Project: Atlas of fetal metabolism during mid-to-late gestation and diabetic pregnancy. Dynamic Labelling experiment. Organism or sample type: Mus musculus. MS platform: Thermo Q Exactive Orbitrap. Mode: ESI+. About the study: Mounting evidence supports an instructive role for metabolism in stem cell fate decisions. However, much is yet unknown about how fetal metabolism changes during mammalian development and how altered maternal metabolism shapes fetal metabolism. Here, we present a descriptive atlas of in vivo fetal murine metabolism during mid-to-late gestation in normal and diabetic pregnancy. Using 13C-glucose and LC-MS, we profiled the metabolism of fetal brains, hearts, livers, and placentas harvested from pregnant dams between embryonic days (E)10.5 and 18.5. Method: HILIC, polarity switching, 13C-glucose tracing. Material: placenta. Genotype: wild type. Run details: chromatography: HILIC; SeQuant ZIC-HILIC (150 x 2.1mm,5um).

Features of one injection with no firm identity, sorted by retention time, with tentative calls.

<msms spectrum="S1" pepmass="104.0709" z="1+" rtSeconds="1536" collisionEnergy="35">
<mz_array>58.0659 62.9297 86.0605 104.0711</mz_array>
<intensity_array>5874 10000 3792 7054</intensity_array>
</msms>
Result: Likely formula C4H9NO2 ([M+H]+, ion C4H10NO2+).

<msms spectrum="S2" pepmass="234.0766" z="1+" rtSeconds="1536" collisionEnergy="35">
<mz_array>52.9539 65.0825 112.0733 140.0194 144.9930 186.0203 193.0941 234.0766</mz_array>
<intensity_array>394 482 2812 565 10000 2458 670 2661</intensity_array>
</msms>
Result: Main product ions: 144.9930 C3H6NaO3S+, 112.0733 C4H11NNaO+. Tentatively C[N+](C)(CCO)CCCS(=O)(=O)[O-] (C7H17NO4S, [M+Na]+). Class: Organic sulfonic acids and derivatives.
Possible structures for C7H17NO4S [M+Na]+ (probability): C[N+](C)(CCO)CCCS(=O)(=O)[O-] (0.51) | none of these (0.49)

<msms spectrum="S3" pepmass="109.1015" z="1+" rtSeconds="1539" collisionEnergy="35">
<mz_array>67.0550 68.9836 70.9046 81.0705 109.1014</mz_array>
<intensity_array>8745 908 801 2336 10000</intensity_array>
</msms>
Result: The ion is C8H13+. This scan alone may not settle the call.

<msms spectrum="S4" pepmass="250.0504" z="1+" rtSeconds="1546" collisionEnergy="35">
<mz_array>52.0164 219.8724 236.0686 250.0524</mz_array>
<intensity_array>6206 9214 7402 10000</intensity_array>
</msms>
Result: The ion is C7H17KNO4S+. This ion alone may not settle the call.

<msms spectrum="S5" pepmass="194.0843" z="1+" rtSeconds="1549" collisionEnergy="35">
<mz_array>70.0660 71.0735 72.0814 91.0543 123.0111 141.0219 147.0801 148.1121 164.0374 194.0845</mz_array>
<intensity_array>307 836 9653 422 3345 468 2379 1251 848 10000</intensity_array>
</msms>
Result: Tentative composition C7H16NO3S+.

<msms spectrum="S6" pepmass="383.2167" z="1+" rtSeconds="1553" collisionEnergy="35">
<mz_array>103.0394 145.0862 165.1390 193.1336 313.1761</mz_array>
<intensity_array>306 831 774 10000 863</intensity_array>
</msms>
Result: Candidate ion formulas, none certain: C19H31N2O6+ (100% of fragment height). Top candidate: [M+H]+ of C19H30N2O6. Fragments with one fitting formula: 165.1390 C10H17N2+, 145.0862 C7H13O3+.

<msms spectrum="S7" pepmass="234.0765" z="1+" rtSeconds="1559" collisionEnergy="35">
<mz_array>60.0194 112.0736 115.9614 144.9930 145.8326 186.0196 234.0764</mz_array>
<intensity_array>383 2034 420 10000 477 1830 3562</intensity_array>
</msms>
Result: Main product ions: 144.9930 C3H6NaO3S+, 112.0736 C4H11NNaO+. Tentatively C[N+](C)(CCO)CCCS(=O)(=O)[O-] (C7H17NO4S, [M+Na]+). Class: Organic sulfonic acids and derivatives.
Possible structures for C7H17NO4S [M+Na]+ (probability): C[N+](C)(CCO)CCCS(=O)(=O)[O-] (0.52) | none of these (0.48)

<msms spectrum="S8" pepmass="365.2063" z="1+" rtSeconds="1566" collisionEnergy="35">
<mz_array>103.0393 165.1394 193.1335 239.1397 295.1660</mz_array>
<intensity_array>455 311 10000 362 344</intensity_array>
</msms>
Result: Candidate ion formulas, none certain: C19H29N2O5+ (70% of fragment height). Top candidate: [M+H]+ of C19H28N2O5.

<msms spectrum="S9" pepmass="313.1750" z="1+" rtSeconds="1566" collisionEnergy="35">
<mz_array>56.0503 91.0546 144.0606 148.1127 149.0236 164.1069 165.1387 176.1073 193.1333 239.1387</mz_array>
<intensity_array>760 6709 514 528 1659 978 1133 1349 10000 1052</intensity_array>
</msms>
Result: Candidate ion formulas, none certain: C15H25N2O5+ (86% of fragment height). Top candidate: [M+H]+ of C15H24N2O5. Fragments with one fitting formula: 165.1387 C10H17N2+, 91.0546 C7H7+, 56.0503 C3H6N+.

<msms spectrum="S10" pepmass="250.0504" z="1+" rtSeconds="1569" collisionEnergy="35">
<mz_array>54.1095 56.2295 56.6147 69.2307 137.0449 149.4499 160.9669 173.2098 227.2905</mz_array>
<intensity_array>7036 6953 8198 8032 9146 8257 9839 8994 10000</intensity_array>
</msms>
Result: The ion is C7H17KNO4S+. This ion alone may not settle the call. Much of the strong signal is not assigned to this ion.

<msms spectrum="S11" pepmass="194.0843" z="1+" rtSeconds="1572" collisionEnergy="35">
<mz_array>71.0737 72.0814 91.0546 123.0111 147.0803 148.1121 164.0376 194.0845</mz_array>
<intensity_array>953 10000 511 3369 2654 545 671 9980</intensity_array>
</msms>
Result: Tentative composition C7H16NO3S+.

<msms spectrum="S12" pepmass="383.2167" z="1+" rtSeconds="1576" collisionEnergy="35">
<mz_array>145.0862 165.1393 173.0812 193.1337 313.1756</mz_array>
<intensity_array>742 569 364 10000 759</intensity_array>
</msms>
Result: Candidate ion formulas, none certain: C19H31N2O6+ (100% of fragment height). Top candidate: [M+H]+ of C19H30N2O6. Under C19H31N2O6+: fragment formulas: 313.1756 C15H25N2O5+, 193.1337 C11H17N2O+, 165.1393 C10H17N2+, 145.0862 C7H13O3+.

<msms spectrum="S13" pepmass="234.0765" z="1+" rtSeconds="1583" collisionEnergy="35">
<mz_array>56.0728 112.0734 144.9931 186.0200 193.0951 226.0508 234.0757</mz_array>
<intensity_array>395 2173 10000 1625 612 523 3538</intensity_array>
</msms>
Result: Tentatively C[N+](C)(CCO)CCCS(=O)(=O)[O-] (C7H17NO4S, [M+Na]+). Class: Organic sulfonic acids and derivatives.
Possible structures for C7H17NO4S [M+Na]+ (probability): C[N+](C)(CCO)CCCS(=O)(=O)[O-] (0.52) | none of these (0.48)

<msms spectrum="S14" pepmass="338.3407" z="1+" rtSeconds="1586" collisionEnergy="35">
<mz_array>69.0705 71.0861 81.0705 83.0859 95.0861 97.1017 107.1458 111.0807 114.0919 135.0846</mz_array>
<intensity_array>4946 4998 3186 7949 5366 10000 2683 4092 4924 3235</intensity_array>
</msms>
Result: Likely the lipid FA 22:1 amide (C22H43NO, [M+H]+).

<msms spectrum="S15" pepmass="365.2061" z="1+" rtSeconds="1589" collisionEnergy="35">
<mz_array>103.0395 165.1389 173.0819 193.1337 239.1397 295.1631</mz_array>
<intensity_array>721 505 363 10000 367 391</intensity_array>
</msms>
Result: Candidate ion formulas, none certain: C19H29N2O5+ (90% of fragment height). Top candidate: [M+H]+ of C19H28N2O5. Under C19H29N2O5+: main product ions: 193.1337 C11H17N2O+, 103.0395 C4H7O3+.
